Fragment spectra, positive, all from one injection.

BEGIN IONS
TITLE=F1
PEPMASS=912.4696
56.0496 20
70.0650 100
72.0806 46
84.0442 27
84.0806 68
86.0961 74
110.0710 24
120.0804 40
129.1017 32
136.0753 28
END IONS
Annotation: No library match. No confident formula. Low-mass fragments fit 120.0804 C8H10N+, 86.0961 C5H12N+, 84.0806 C5H10N+, 84.0442 C4H6NO+, 72.0806 C4H10N+, 70.0650 C4H8N+, 56.0496 C3H6N+. Eluted at 5.0 min.

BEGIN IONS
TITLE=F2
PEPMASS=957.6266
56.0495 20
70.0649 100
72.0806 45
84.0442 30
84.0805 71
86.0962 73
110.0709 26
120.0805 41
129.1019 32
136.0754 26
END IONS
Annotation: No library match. No confident formula. Low-mass fragments fit 136.0754 C8H10NO+, 120.0805 C8H10N+, 110.0709 C5H8N3+, 86.0962 C5H12N+, 84.0805 C5H10N+, 84.0442 C4H6NO+, 72.0806 C4H10N+, 70.0649 C4H8N+, 56.0495 C3H6N+. Eluted at 5.0 min.

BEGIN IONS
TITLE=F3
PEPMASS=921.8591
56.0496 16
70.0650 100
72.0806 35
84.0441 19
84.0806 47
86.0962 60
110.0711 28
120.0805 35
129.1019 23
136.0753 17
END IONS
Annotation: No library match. No confident formula. Low-mass fragments fit 129.1019 C6H13N2O+, 120.0805 C8H10N+, 86.0962 C5H12N+, 84.0806 C5H10N+, 84.0441 C4H6NO+, 72.0806 C4H10N+, 70.0650 C4H8N+, 56.0496 C3H6N+. Eluted at 5.0 min.

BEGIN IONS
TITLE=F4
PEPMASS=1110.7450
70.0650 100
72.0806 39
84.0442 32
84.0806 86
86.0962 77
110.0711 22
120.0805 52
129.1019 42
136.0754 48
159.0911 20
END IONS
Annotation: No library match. No confident formula. Low-mass fragments fit 159.0911 C10H11N2+, 136.0754 C8H10NO+, 129.1019 C6H13N2O+, 120.0805 C8H10N+, 86.0962 C5H12N+, 84.0806 C5H10N+, 84.0442 C4H6NO+, 72.0806 C4H10N+, 70.0650 C4H8N+. Eluted at 5.0 min.

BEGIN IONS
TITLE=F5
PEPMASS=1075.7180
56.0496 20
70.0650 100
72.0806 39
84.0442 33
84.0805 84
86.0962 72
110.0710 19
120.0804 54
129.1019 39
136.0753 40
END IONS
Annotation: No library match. No confident formula. Low-mass fragments fit 120.0804 C8H10N+, 86.0962 C5H12N+, 84.0805 C5H10N+, 84.0442 C4H6NO+, 72.0806 C4H10N+, 70.0650 C4H8N+, 56.0496 C3H6N+. Eluted at 5.0 min.

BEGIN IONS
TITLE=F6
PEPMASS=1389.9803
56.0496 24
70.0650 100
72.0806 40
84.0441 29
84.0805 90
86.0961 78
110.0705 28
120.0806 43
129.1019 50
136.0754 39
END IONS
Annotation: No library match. No confident formula. Low-mass fragments fit 136.0754 C8H10NO+, 120.0806 C8H10N+, 110.0705 C5H8N3+, 86.0961 C5H12N+, 84.0805 C5H10N+, 84.0441 C4H6NO+, 72.0806 C4H10N+, 70.0650 C4H8N+, 56.0496 C3H6N+. Eluted at 5.0 min.

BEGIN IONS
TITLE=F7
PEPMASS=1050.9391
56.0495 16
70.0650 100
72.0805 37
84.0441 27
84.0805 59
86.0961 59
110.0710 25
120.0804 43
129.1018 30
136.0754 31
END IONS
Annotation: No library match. No confident formula. Low-mass fragments fit 136.0754 C8H10NO+, 120.0804 C8H10N+, 86.0961 C5H12N+, 84.0805 C5H10N+, 84.0441 C4H6NO+, 72.0805 C4H10N+, 70.0650 C4H8N+, 56.0495 C3H6N+. Eluted at 5.0 min.

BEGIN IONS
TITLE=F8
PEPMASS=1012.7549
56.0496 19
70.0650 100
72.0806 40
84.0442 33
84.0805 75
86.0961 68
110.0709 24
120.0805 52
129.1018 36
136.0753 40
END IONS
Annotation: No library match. No confident formula. Low-mass fragments fit 120.0805 C8H10N+, 86.0961 C5H12N+, 84.0805 C5H10N+, 84.0442 C4H6NO+, 72.0806 C4H10N+, 70.0650 C4H8N+, 56.0496 C3H6N+. Eluted at 5.0 min.

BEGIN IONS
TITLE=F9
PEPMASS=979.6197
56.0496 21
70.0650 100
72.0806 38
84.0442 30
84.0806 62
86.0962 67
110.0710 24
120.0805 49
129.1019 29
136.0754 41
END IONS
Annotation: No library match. No confident formula. Low-mass fragments fit 136.0754 C8H10NO+, 120.0805 C8H10N+, 86.0962 C5H12N+, 84.0806 C5H10N+, 84.0442 C4H6NO+, 72.0806 C4H10N+, 70.0650 C4H8N+, 56.0496 C3H6N+. Eluted at 5.0 min.

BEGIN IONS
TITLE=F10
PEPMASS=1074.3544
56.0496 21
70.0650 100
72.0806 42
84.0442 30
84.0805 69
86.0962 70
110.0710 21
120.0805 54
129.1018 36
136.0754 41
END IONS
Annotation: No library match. No confident formula. Low-mass fragments fit 136.0754 C8H10NO+, 120.0805 C8H10N+, 86.0962 C5H12N+, 84.0805 C5H10N+, 84.0442 C4H6NO+, 72.0806 C4H10N+, 70.0650 C4H8N+, 56.0496 C3H6N+. Eluted at 5.0 min.

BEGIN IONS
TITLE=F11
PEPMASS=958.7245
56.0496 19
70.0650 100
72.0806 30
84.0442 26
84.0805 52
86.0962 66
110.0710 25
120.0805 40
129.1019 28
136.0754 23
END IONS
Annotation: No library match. No confident formula. Low-mass fragments fit 136.0754 C8H10NO+, 120.0805 C8H10N+, 86.0962 C5H12N+, 84.0805 C5H10N+, 84.0442 C4H6NO+, 72.0806 C4H10N+, 70.0650 C4H8N+, 56.0496 C3H6N+. Eluted at 5.0 min.

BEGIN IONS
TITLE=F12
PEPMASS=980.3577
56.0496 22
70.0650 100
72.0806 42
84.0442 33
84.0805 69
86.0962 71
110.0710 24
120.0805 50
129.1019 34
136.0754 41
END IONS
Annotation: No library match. No confident formula. Low-mass fragments fit 136.0754 C8H10NO+, 120.0805 C8H10N+, 86.0962 C5H12N+, 84.0805 C5H10N+, 84.0442 C4H6NO+, 72.0806 C4H10N+, 70.0650 C4H8N+, 56.0496 C3H6N+. Eluted at 5.0 min.

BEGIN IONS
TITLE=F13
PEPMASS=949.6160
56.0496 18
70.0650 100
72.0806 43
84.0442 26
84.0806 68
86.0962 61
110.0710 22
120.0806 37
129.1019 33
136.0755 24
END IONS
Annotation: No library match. No confident formula. Low-mass fragments fit 136.0755 C8H10NO+, 120.0806 C8H10N+, 86.0962 C5H12N+, 84.0806 C5H10N+, 84.0442 C4H6NO+, 72.0806 C4H10N+, 70.0650 C4H8N+, 56.0496 C3H6N+. Eluted at 5.0 min.

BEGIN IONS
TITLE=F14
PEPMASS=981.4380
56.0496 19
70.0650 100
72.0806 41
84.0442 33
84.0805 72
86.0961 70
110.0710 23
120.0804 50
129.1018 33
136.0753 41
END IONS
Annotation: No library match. No confident formula. Low-mass fragments fit 120.0804 C8H10N+, 86.0961 C5H12N+, 84.0805 C5H10N+, 84.0442 C4H6NO+, 72.0806 C4H10N+, 70.0650 C4H8N+, 56.0496 C3H6N+. Eluted at 5.0 min.

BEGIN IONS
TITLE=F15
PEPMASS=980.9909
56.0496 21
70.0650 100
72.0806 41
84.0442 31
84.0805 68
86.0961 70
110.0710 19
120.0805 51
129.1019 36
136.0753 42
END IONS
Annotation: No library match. No confident formula. Low-mass fragments fit 120.0805 C8H10N+, 86.0961 C5H12N+, 84.0805 C5H10N+, 84.0442 C4H6NO+, 72.0806 C4H10N+, 70.0650 C4H8N+, 56.0496 C3H6N+. Eluted at 5.0 min.

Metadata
Source: Mus musculus
Acquired on: Q Exactive
Strain: C57BL/6J
Material: feces
Method: Q Exactive
Study: Hyperglycemic Gut Antibiotic Resilience
